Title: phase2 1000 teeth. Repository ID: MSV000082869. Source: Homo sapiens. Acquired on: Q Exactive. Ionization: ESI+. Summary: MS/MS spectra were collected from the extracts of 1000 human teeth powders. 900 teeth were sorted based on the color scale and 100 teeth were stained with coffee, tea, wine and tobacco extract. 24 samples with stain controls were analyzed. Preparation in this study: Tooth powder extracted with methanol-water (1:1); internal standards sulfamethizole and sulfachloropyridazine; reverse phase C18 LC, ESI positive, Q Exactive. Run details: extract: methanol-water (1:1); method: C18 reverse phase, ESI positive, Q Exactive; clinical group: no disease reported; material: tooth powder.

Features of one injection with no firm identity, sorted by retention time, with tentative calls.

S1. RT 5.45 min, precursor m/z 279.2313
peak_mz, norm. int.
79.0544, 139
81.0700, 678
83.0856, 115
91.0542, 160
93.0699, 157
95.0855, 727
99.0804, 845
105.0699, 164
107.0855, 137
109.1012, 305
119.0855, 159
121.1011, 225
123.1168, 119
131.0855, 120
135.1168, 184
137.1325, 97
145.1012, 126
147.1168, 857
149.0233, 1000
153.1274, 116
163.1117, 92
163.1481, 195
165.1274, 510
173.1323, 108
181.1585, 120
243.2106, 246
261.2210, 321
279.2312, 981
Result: Composition C18H31O2+; not identified further. Estimated probability 1.00.
Peak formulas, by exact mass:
  79.0544 C6H7+
  81.0700 C6H9+ (C12H22O2 lost)
  83.0856 C6H11+ (C12H20O2 lost)
  91.0542 C7H7+ (C11H24O2 lost)
  93.0699 C7H9+ (C11H22O2 lost)
  95.0855 C7H11+ (C11H20O2 lost)
  99.0804 C6H11O+ (C12H20O lost)
  105.0699 C8H9+ (C10H22O2 lost)
  107.0855 C8H11+ (C10H20O2 lost)
  109.1012 C8H13+ (C10H18O2 lost)
  119.0855 C9H11+ (C9H20O2 lost)
  121.1011 C9H13+ (C9H18O2 lost)
  123.1168 C9H15+ (C9H16O2 lost)
  131.0855 C10H11+ (C8H20O2 lost)
  135.1168 C10H15+ (C8H16O2 lost)
  137.1325 C10H17+ (C8H14O2 lost)
  145.1012 C11H13+ (C7H18O2 lost)
  147.1168 C11H15+ (C7H16O2 lost)
  153.1274 C10H17O+ (C8H14O lost)
  163.1117 C11H15O+ (C7H16O lost)
  163.1481 C12H19+ (C6H12O2 lost)
  165.1274 C11H17O+ (C7H14O lost)
  181.1585 C12H21O+ (C6H10O lost)
  243.2106 C18H27+ (2 H2O lost)
  261.2210 C18H29O+ (H2O lost)
  279.2312 precursor

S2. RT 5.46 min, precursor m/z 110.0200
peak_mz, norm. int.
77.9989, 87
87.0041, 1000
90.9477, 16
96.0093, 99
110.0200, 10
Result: Likely magnesium adduct ion: MgC2H4N3O+. Estimated probability 0.92.

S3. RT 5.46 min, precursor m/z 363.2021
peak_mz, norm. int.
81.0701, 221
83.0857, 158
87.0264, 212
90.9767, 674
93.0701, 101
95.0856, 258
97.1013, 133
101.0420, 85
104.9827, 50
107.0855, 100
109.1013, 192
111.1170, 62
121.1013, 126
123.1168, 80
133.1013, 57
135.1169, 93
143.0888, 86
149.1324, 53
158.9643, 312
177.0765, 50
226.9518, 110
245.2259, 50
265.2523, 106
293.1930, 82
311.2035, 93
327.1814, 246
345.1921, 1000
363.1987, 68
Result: Mass differences fit H2O to 345.1921, 2 H2O to 327.1814. By mass alone: 149.1324 C11H17+, 135.1169 C10H15+, 133.1013 C10H13+, 123.1168 C9H15+, 121.1013 C9H13+, 111.1170 C8H15+, 109.1013 C8H13+, 107.0855 C8H11+, 97.1013 C7H13+, 95.0856 C7H11+, 93.0701 C7H9+, 83.0857 C6H11+, 81.0701 C6H9+. Formula: undetermined. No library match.

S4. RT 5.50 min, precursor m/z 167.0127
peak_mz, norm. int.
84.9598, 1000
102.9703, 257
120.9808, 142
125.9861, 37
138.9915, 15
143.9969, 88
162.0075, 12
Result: Likely inorganic or metal-containing ion. Estimated probability 0.80.

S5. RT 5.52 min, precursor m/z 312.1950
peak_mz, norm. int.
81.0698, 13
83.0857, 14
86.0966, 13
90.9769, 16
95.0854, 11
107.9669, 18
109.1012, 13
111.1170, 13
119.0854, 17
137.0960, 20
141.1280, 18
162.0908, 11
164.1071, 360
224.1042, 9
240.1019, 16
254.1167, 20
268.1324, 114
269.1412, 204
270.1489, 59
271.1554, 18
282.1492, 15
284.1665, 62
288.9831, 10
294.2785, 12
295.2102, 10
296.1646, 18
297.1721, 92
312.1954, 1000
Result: [M+H]+ of C20H25NO2; a weak lead is CC1=CC(=O)C(C(C)C)=CC1=Nc1cc(C(C)C)c(O)cc1C or something close to it. Estimated probability 0.51.
Possible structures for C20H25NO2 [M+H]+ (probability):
  41% CC1=CC(=O)C(C(C)C)=CC1=Nc1cc(C(C)C)c(O)cc1C
  59% other
Peak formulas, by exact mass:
  119.0854 C9H11+ (C11H15NO2 lost)
  137.0960 C9H13O+ (C11H13NO lost)
  141.1280 C9H17O+ (C11H9NO lost)
  164.1071 C10H14NO+ (C10H12O lost)
  240.1019 C15H14NO2+ (C5H12 lost)
  254.1167 C16H16NO2+ (C4H10 lost)
  268.1324 C17H18NO2+ (C3H8 lost)
  269.1412 C17H19NO2+•
  270.1489 C17H20NO2+ (C3H6 lost)
  282.1492 C18H20NO2+ (C2H6 lost)
  296.1646 C19H22NO2+ (CH4 lost)
  297.1721 C19H23NO2+•
  312.1954 precursor

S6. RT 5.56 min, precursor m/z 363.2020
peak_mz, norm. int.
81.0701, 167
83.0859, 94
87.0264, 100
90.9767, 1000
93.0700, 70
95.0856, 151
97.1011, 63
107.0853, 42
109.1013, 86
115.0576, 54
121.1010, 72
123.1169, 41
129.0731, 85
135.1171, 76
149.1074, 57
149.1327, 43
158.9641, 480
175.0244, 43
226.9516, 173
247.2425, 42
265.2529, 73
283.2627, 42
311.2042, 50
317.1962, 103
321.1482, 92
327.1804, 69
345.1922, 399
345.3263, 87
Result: Mass differences fit H2O to 345.1922, CH2O2 to 317.1962. By mass alone: 149.1074 C9H13N2+, 135.1171 C10H15+, 121.1010 C9H13+, 109.1013 C8H13+, 97.1011 C7H13+, 95.0856 C7H11+, 93.0700 C7H9+, 83.0859 C6H11+, 81.0701 C6H9+. Formula: undetermined. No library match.

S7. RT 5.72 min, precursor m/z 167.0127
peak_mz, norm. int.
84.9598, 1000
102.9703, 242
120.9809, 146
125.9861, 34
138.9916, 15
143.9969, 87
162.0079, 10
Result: Likely inorganic or metal-containing ion. Estimated probability 0.80.

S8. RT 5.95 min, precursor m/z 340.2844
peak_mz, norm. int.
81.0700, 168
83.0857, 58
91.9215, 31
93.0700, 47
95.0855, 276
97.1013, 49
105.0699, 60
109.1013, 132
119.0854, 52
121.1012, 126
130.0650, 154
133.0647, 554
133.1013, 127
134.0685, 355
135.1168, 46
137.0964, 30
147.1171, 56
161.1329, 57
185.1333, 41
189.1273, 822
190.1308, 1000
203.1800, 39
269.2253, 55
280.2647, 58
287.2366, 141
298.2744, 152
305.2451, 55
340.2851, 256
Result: Ion formula probably C20H38NO3+. A better scan would help confirm this. Some main peaks are unassigned, so the spectrum may be mixed.

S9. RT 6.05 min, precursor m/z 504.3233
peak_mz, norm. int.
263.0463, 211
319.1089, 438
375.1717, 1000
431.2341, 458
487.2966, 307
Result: Tentatively CC(C)(C)c1cc2c(c(C(C)(C)C)c1)OP(=O)(O)Oc1c(cc(C(C)(C)C)cc1C(C)(C)C)C2 (C29H43O4P, [M+NH4]+). Estimated probability 0.63.
Possible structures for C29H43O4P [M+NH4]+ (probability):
  63% CC(C)(C)c1cc2c(c(C(C)(C)C)c1)OP(=O)(O)Oc1c(cc(C(C)(C)C)cc1C(C)(C)C)C2
  37% other
Peak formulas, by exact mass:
  263.0463 C13H12O4P+
  319.1089 C17H20O4P+ (C12H27N lost)
  375.1717 C21H28O4P+ (C8H19N lost)
  431.2341 C25H36O4P+ (C4H11N lost)
  487.2966 C29H44O4P+ (NH3 lost)

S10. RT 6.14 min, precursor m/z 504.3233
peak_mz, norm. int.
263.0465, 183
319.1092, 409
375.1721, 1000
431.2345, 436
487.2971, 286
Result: Tentatively CC(C)(C)c1cc2c(c(C(C)(C)C)c1)OP(=O)(O)Oc1c(cc(C(C)(C)C)cc1C(C)(C)C)C2 (C29H43O4P, [M+NH4]+). Estimated probability 0.63.
Possible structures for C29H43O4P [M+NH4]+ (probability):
  63% CC(C)(C)c1cc2c(c(C(C)(C)C)c1)OP(=O)(O)Oc1c(cc(C(C)(C)C)cc1C(C)(C)C)C2
  37% other
Peak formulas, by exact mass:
  263.0465 C13H12O4P+
  319.1092 C17H20O4P+ (C12H27N lost)
  375.1721 C21H28O4P+ (C8H19N lost)
  431.2345 C25H36O4P+ (C4H11N lost)
  487.2971 C29H44O4P+ (NH3 lost)

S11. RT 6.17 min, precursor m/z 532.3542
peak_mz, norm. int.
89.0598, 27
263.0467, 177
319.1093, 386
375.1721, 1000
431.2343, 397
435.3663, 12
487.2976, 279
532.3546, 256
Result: Mass differences fit C2H7N to 487.2976. Ranked ion formulas (unconfirmed): C31H51NO4P+, score 0.41. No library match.

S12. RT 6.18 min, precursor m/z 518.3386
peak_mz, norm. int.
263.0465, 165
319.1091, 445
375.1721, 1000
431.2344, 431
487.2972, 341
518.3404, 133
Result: Mass differences fit CH5N to 487.2972. Ranked ion formulas (unconfirmed): C30H49NO4P+, score 0.39. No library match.

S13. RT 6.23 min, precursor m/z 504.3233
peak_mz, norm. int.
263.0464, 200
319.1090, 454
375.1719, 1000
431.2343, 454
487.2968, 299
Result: Tentatively CC(C)(C)c1cc2c(c(C(C)(C)C)c1)OP(=O)(O)Oc1c(cc(C(C)(C)C)cc1C(C)(C)C)C2 (C29H43O4P, [M+NH4]+). Estimated probability 0.63.
Possible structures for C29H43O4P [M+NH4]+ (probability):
  63% CC(C)(C)c1cc2c(c(C(C)(C)C)c1)OP(=O)(O)Oc1c(cc(C(C)(C)C)cc1C(C)(C)C)C2
  37% other
Peak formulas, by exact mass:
  263.0464 C13H12O4P+
  319.1090 C17H20O4P+ (C12H27N lost)
  375.1719 C21H28O4P+ (C8H19N lost)
  431.2343 C25H36O4P+ (C4H11N lost)
  487.2968 C29H44O4P+ (NH3 lost)

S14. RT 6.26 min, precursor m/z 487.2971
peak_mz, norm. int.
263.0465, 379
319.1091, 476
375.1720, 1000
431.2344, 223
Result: Tentatively CC(C)(C)c1cc2c(c(C(C)(C)C)c1)OP(=O)(O)Oc1c(cc(C(C)(C)C)cc1C(C)(C)C)C2 (C29H43O4P, [M+H]+). Class: Organic phosphoric acids and derivatives. Estimated probability 0.54.
Possible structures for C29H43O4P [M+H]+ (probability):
  54% CC(C)(C)c1cc2c(c(C(C)(C)C)c1)OP(=O)(O)Oc1c(cc(C(C)(C)C)cc1C(C)(C)C)C2
  4% CC(C)(C)c1ccc2c(C(C)(C)C)c1Cc1c(C(C)(C)C)ccc(c1C(C)(C)C)OP(=O)(O)O2
  4% COP1(=O)Oc2c(cc(C(C)(C)C)cc2C(C)(C)C)-c2cc(C(C)(C)C)cc(C(C)(C)C)c2O1
  4% CC(C)(C)c1cc2c(c(C(C)(C)C)c1)Cc1c(cc(C(C)(C)C)cc1C(C)(C)C)OP(=O)(O)O2
  34% other
Peak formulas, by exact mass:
  263.0465 C13H12O4P+
  319.1091 C17H20O4P+ (C12H24 lost)
  375.1720 C21H28O4P+ (C8H16 lost)
  431.2344 C25H36O4P+ (C4H8 lost)

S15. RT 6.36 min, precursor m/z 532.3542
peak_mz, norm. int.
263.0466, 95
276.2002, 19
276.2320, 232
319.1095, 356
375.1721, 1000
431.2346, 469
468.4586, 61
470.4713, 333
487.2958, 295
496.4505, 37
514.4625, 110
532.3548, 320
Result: Mass differences fit C2H7N to 487.2958. Ranked ion formulas (unconfirmed): C31H51NO4P+, score 0.26. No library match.
